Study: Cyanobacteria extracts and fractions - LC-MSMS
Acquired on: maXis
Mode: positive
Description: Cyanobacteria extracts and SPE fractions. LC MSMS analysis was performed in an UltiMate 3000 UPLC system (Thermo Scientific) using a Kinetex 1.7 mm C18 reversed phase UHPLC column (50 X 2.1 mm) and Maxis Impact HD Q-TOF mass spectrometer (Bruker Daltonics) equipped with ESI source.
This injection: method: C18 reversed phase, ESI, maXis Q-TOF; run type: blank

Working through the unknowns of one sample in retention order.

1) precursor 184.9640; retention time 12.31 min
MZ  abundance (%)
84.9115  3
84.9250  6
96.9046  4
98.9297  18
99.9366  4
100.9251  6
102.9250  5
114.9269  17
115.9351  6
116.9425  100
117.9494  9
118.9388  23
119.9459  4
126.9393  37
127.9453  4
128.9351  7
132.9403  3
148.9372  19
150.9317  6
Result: Reads as inorganic or metal-containing ion.

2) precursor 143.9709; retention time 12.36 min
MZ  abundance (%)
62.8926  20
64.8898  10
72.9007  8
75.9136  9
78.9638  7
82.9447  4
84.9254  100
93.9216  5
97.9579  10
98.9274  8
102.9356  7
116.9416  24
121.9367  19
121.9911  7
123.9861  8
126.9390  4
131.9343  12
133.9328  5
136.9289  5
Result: Reads as inorganic or metal-containing ion.

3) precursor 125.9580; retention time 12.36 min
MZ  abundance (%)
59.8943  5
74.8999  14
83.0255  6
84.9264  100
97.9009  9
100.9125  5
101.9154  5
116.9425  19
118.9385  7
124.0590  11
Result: Reads as inorganic or metal-containing ion.

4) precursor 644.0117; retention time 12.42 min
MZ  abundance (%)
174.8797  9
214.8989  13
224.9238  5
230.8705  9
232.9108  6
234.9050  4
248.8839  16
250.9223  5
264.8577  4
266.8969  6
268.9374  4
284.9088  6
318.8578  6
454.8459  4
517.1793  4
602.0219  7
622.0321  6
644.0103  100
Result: Reads as inorganic or metal-containing ion.

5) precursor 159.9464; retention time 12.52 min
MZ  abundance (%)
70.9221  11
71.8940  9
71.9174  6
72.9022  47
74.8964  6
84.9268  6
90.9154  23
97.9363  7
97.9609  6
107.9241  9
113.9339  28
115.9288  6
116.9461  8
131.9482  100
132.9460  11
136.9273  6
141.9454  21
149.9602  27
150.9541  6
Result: Reads as inorganic or metal-containing ion.
